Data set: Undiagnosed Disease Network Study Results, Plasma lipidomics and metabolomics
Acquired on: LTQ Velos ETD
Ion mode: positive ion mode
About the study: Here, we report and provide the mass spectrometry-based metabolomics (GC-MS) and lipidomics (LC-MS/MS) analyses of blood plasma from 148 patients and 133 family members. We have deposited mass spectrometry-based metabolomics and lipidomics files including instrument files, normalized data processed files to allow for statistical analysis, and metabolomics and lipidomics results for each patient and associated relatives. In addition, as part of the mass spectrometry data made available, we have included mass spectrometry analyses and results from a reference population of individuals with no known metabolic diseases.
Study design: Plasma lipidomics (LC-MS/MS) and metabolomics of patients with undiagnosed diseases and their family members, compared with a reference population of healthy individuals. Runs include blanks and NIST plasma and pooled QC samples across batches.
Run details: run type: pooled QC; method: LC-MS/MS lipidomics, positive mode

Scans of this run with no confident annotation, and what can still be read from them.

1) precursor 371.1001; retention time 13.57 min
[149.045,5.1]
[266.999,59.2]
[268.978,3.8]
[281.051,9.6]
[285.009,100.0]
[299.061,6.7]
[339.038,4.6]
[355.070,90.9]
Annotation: Reads as siloxane background ion. This scan alone may not settle the call. Confidence 0.93.

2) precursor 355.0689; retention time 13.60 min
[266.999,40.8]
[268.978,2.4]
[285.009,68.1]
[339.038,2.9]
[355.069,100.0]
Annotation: Reads as siloxane background ion. Confidence 0.95.

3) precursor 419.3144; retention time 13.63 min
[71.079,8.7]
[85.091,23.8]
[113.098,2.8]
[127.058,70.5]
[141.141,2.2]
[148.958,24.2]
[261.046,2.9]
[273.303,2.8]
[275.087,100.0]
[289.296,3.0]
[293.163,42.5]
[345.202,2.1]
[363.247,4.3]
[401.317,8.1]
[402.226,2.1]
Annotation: The ion is C26H43O4+. This scan alone may not settle the call. Much of the strong signal is not assigned to this ion.

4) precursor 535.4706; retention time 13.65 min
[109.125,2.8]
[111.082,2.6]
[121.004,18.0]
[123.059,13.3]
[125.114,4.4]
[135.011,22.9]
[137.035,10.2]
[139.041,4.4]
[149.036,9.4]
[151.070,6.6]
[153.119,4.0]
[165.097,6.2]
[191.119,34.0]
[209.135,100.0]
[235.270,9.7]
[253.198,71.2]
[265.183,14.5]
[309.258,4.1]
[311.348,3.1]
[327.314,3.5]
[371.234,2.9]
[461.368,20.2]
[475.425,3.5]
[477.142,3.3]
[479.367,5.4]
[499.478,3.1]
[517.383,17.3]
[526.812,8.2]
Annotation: Ion formula probably C34H63O4+. This scan alone may not settle the call. Much of the strong signal is not assigned to this ion.

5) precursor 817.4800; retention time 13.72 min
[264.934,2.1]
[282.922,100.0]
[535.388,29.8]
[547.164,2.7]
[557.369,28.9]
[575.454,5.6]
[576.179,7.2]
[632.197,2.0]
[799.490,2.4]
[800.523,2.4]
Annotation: The ion is C40H75NaO13P+. This scan alone may not settle the call. Much of the strong signal is not assigned to this ion.

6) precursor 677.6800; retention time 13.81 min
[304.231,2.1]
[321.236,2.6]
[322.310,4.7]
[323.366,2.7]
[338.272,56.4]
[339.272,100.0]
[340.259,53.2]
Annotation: Ion formula probably C44H87N2O2+. What was isolated is the M+2 isotope of that ion.

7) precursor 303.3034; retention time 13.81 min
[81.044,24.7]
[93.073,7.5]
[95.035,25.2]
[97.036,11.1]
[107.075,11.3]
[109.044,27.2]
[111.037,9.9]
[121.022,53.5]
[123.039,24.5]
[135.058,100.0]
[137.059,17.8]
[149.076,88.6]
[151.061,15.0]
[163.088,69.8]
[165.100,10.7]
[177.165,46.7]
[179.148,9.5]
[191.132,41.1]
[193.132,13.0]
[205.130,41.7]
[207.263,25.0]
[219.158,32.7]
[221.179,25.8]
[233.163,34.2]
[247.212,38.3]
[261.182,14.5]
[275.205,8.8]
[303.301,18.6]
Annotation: The ion is C22H39+. This scan alone may not settle the call. Much of the strong signal is not assigned to this ion.

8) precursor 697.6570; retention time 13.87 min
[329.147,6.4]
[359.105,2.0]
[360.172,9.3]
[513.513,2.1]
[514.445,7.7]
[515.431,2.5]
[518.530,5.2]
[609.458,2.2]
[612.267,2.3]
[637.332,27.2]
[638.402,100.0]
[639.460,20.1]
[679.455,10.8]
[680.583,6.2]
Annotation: The ion is C44H86N2NaO2+. Another ion of the same compound would help confirm this. Much of the strong signal is not assigned to this ion.

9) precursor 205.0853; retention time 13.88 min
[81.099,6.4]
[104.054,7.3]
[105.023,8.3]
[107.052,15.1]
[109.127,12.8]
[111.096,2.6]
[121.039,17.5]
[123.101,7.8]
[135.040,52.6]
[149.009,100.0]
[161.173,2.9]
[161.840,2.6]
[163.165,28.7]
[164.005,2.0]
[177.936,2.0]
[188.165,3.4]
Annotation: The ion is C12H13O3+. This scan alone may not settle the call. Much of the strong signal is not assigned to this ion.

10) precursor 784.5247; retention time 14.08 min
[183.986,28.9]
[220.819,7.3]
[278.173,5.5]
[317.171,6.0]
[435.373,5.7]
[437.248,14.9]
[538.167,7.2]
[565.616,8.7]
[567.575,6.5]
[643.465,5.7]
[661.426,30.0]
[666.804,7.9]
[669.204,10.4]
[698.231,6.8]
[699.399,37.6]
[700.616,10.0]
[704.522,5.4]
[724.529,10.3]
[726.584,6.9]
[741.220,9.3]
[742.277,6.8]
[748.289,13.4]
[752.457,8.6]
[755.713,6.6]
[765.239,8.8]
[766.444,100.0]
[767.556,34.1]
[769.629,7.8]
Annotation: Ion formula probably C48H70N3O6+. Another ion of the same compound would help confirm this. Much of the strong signal is not assigned to this ion.

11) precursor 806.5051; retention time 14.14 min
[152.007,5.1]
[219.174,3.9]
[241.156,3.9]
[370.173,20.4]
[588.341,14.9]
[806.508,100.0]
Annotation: Tentatively CC(C)Cc1cc(Cn2c(=O)n(Cc3cc(CC(C)C)c(O)c(C(C)(C)C)c3)c(=O)n(Cc3cc(CC(C)C)c(O)c(C(C)(C)C)c3)c2=O)cc(C(C)(C)C)c1O or a related isomer (C48H69N3O6, [M+Na]+). Class: Benzene and substituted derivatives. Confidence 0.51.
Peak formulas, by exact mass: 152.007: C3H3N3NaO3+; 219.174: C15H23O+; 241.156: C15H22NaO+; 370.173: C18H25N3NaO4+; 806.508: C48H69N3NaO6+ precursor
Candidates for C48H69N3O6 [M+Na]+, with the chance of each: Irganox 3114, CC(C)(C)c1cc(Cn2c(=O)n(Cc3cc(C(C)(C)C)c(O)c(C(C)(C)C)c3)c(=O)n(Cc3cc(C(C)(C)C)c(O)c(C(C)(C)C)c3)c2=O)cc(C(C)(C)C)c1O (0.30); CC(C)Cc1cc(Cn2c(=O)n(Cc3cc(CC(C)C)c(O)c(C(C)(C)C)c3)c(=O)n(Cc3cc(CC(C)C)c(O)c(C(C)(C)C)c3)c2=O)cc(C(C)(C)C)c1O (0.03); none of these (0.67)

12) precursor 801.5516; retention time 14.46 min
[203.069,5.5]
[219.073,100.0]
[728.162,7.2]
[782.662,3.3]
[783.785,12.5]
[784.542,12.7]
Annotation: Tentatively Irganox 3114, CC(C)(C)c1cc(Cn2c(=O)n(Cc3cc(C(C)(C)C)c(O)c(C(C)(C)C)c3)c(=O)n(Cc3cc(C(C)(C)C)c(O)c(C(C)(C)C)c3)c2=O)cc(C(C)(C)C)c1O or a related isomer (C48H69N3O6, [M+NH4]+). This scan alone may not settle the call. Confidence 0.67.
Peak formulas, by exact mass: 219.073: C6H11N4O5+
Candidates for C48H69N3O6 [M+NH4]+, with the chance of each: Irganox 3114, CC(C)(C)c1cc(Cn2c(=O)n(Cc3cc(C(C)(C)C)c(O)c(C(C)(C)C)c3)c(=O)n(Cc3cc(C(C)(C)C)c(O)c(C(C)(C)C)c3)c2=O)cc(C(C)(C)C)c1O (0.31); none of these (0.69)

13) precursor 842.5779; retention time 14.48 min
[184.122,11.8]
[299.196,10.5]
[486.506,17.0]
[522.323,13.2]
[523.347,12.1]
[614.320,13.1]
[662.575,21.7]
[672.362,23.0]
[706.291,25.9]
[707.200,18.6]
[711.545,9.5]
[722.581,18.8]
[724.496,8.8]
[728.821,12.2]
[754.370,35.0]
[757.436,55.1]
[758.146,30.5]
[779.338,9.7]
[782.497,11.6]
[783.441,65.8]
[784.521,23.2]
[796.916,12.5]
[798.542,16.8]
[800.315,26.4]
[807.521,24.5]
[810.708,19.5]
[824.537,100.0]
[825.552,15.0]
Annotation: Ion formula probably C50H76N5O6+. Another ion of the same compound would help confirm this.

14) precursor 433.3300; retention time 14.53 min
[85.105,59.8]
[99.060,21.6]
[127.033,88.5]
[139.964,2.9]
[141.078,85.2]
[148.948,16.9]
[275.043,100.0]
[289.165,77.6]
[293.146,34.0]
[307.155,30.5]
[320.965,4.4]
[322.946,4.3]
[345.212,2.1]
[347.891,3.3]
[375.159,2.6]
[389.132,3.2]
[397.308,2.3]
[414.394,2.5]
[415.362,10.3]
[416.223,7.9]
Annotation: Ion formula probably C27H45O4+. This scan alone may not settle the call. Much of the strong signal is not assigned to this ion.

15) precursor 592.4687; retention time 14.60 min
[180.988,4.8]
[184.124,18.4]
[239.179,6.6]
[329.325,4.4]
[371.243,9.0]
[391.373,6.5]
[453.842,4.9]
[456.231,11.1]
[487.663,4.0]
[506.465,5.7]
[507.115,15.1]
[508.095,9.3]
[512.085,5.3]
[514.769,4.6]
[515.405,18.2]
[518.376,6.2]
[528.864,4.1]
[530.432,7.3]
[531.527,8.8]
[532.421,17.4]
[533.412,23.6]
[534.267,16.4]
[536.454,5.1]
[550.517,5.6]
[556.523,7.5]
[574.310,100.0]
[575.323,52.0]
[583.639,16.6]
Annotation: The ion is C32H67NO6P+. This scan alone may not settle the call. Much of the strong signal is not assigned to this ion.

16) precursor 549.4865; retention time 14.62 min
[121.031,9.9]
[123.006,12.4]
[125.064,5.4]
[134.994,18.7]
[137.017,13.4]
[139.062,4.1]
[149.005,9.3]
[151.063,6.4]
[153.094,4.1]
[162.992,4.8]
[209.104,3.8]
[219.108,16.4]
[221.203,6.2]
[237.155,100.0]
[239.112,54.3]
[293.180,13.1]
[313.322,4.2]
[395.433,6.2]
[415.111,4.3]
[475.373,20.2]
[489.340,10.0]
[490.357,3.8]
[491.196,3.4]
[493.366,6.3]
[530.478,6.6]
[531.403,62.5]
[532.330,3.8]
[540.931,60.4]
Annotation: The ion is C35H65O4+. This scan alone may not settle the call. Much of the strong signal is not assigned to this ion.

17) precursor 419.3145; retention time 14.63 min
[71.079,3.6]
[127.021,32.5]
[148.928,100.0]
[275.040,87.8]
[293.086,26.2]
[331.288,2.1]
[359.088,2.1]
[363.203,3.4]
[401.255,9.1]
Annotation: Ion formula probably C26H43O4+. This scan alone may not settle the call. Much of the strong signal is not assigned to this ion.

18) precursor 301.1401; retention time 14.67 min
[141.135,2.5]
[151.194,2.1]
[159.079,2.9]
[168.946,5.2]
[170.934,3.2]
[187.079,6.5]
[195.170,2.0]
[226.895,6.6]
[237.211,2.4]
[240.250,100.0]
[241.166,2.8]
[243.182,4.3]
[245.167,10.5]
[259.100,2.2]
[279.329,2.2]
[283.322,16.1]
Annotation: The ion is C16H22NaO4+. Another ion of the same compound would help confirm this.

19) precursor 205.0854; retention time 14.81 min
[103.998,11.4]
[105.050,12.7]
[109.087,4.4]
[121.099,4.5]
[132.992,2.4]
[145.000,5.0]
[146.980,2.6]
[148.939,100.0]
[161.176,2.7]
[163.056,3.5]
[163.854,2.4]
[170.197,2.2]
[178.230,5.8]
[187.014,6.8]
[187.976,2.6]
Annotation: Ion formula probably C12H13O3+. This scan alone may not settle the call. Much of the strong signal is not assigned to this ion.
